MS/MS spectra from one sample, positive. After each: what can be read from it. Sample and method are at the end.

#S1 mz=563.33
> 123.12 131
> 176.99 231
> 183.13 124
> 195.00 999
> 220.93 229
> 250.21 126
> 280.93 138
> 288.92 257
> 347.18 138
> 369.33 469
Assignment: C26H53NaO9P+; most likely C26H53O9P as [M+Na]+. No structure assigned. This scan alone may not settle the call. Retention time: 7.4 min.

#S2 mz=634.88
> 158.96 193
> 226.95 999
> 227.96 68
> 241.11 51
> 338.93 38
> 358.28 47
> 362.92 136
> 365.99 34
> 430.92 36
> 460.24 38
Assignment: Reads as inorganic or metal-containing ion. This scan alone may not settle the call. Retention time: 9.6 min.

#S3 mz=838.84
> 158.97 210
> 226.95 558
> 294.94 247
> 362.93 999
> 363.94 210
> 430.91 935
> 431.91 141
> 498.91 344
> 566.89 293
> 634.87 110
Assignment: Reads as salt cluster ion (C12H8O20F6Na11+). This scan alone may not settle the call. Retention time: 10.2 min.

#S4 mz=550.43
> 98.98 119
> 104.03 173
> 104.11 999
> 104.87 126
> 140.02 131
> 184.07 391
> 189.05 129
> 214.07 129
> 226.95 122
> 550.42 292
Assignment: Tentative composition C29H61NO6P+. Retention time: 7.5 min.
Ranked candidates for C29H60NO6P [M+H]+: 0.18 CCCCCCCCCCCCCCCCCCOCC1(COP(=O)([O-])OCC[N+](C)(C)C)CCCO1; 0.06 2-acetyloxydocosyl 2-(trimethylazaniumyl)ethyl phosphate, CCCCCCCCCCCCCCCCCCCCC(COP(=O)([O-])OCC[N+](C)(C)C)OC(C)=O; 0.76 other

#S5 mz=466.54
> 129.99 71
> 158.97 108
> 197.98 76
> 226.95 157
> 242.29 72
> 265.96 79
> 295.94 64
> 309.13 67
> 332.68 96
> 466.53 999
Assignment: Tentative composition C32H68N+. This scan alone may not settle the call. Retention time: 9.7 min.

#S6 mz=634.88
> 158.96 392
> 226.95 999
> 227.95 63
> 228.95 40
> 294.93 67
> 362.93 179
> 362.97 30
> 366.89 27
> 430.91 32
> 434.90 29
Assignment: Reads as inorganic or metal-containing ion. Retention time: 10.2 min.

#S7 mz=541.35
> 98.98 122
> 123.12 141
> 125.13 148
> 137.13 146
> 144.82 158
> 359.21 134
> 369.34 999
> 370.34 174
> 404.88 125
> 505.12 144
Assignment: Tentatively the lipid LPG 20:0 (C26H53O9P, [M+H]+). Retention time: 7.4 min.

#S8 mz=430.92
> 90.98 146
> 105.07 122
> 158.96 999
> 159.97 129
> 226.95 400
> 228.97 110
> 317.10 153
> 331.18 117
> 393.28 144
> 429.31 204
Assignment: Reads as inorganic or metal-containing ion. This scan alone may not settle the call. Retention time: 9.4 min.

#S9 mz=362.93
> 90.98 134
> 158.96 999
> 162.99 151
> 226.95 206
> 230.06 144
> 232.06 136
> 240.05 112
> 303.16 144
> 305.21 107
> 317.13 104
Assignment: Reads as inorganic or metal-containing ion. Retention time: 10.2 min.

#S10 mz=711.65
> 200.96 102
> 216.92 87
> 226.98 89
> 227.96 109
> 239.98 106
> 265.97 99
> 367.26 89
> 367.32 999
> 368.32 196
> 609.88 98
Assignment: Tentative composition C42H88NaO6+. This scan alone may not settle the call. Retention time: 8.9 min.

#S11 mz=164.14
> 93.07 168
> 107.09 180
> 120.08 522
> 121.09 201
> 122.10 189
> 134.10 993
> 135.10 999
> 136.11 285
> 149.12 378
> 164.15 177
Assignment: C11H18N+; most likely C11H17N as [M+H]+. No structure assigned. Retention time: 9.8 min.

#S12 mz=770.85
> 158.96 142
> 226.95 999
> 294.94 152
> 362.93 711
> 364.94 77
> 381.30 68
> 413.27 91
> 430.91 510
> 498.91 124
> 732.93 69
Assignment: Reads as salt cluster ion (C11H7O18F6Na10+). Retention time: 10.2 min.

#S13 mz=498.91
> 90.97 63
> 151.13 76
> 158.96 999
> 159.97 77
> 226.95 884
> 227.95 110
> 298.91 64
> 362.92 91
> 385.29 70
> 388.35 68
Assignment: Reads as inorganic or metal-containing ion. This scan alone may not settle the call. Retention time: 9.9 min.

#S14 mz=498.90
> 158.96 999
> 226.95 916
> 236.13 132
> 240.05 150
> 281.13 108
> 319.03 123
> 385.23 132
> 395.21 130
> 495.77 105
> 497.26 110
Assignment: Reads as inorganic or metal-containing ion. This scan alone may not settle the call. Retention time: 8.7 min.

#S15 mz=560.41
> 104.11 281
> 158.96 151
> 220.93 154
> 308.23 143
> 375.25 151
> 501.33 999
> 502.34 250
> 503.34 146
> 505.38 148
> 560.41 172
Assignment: Likely the lipid LPC O-20:0 (C28H60NO6P, [M+Na]+). This scan alone may not settle the call. Retention time: 7.7 min.

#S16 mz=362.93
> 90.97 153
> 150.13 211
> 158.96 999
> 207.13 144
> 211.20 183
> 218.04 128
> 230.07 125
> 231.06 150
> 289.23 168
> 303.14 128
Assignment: Reads as inorganic or metal-containing ion. This scan alone may not settle the call. Retention time: 9.6 min.

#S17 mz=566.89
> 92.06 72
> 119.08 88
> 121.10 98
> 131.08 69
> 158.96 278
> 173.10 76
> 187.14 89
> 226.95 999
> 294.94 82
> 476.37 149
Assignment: Reads as inorganic or metal-containing ion. This scan alone may not settle the call. Retention time: 9.5 min.

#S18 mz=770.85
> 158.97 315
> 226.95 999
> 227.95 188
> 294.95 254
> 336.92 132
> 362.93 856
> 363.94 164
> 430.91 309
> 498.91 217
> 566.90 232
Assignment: Reads as salt cluster ion (C11H7O18F6Na10+). This scan alone may not settle the call. Retention time: 9.6 min.

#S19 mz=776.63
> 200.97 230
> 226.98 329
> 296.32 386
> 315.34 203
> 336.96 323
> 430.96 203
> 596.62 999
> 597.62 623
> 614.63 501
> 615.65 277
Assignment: Tentative composition C43H86NO10+. This scan alone may not settle the call. Retention time: 10.3 min.

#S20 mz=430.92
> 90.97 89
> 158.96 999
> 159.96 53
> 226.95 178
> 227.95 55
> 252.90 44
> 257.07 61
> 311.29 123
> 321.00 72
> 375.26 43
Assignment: Reads as inorganic or metal-containing ion. Retention time: 9.9 min.

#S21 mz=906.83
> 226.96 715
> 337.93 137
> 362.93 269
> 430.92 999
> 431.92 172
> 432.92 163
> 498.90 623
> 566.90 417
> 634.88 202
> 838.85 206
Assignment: Reads as salt cluster ion (C13H13O26Na14+). This scan alone may not settle the call. Retention time: 10.0 min.

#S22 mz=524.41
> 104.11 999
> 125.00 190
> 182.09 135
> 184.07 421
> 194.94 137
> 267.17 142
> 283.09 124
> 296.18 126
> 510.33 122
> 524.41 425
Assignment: Tentative composition C27H59NO6P+. Retention time: 7.2 min.

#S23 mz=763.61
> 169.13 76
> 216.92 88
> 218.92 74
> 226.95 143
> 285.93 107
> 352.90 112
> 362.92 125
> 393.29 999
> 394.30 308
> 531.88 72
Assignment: Tentative composition C44H84NaO8+. This scan alone may not settle the call. Retention time: 9.2 min.
Ranked candidates for C22H42O4 [2M+Na]+: 0.04 Di(2-ethylhexyl) adipate, CCCCC(CC)COC(=O)CCCCC(=O)OCC(CC)CCCC; 0.03 Dioctyl adipate, CCCCCCCCOC(=O)CCCCC(=O)OCCCCCCCC; 0.03 bis(2-ethylhexyl) 2-methylpentanedioate, CCCCC(CC)COC(=O)CCC(C)C(=O)OCC(CC)CCCC; 0.90 other

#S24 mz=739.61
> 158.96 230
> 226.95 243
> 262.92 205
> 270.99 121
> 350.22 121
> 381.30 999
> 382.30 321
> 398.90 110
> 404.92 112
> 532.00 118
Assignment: Tentative composition C42H84NaO8+. This spectrum alone may not be enough to confirm it. Retention time: 8.5 min.

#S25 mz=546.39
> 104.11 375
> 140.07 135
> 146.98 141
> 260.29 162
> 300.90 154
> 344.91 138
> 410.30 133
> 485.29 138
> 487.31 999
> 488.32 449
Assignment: C27H58NNaO6P+; most likely C27H58NO6P as [M+Na]+. No structure assigned. Retention time: 7.2 min.

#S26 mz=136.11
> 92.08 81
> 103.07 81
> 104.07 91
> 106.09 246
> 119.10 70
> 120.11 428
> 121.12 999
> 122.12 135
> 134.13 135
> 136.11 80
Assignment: Ion formula C9H14N+; adduct and structure open. This scan alone may not settle the call. Retention time: 9.9 min.

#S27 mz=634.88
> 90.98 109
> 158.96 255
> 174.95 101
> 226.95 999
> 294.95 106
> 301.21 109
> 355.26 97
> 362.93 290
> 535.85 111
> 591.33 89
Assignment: Reads as inorganic or metal-containing ion. This scan alone may not settle the call. Retention time: 9.1 min.

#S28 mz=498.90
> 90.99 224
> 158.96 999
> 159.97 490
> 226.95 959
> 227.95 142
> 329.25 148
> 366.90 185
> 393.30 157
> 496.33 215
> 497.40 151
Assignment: Reads as inorganic or metal-containing ion. This scan alone may not settle the call. Retention time: 9.3 min.

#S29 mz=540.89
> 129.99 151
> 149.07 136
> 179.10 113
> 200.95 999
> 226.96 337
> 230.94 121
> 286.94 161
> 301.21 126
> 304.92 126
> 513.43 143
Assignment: Reads as inorganic or metal-containing ion. This scan alone may not settle the call. Retention time: 8.8 min.

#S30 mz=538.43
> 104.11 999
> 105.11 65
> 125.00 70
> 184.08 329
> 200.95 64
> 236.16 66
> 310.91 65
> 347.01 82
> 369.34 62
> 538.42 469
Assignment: C28H61NO6P+; most likely C28H60NO6P as [M+H]+. No structure assigned. Class: Glycerophospholipids. Retention time: 7.6 min.

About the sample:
Organism listed for the study: Scleractinia
Acquired on: maXis
Preparation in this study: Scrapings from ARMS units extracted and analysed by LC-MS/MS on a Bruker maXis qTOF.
Study design: Scrapings from autonomous reef monitoring structures (ARMS) deployed around Papua New Guinea along a known pH gradient were profiled by LC-MS. The study aims to relate the metabolomes of the reef communities to the pH gradient.
Run details: method: maXis qTOF LC-MS; material: ARMS unit scrapings; setting: coral reef with pH gradient, Papua New Guinea
Project: Papua New Guinea pH gradient ARMS
Tags: marine, coral, ARMS
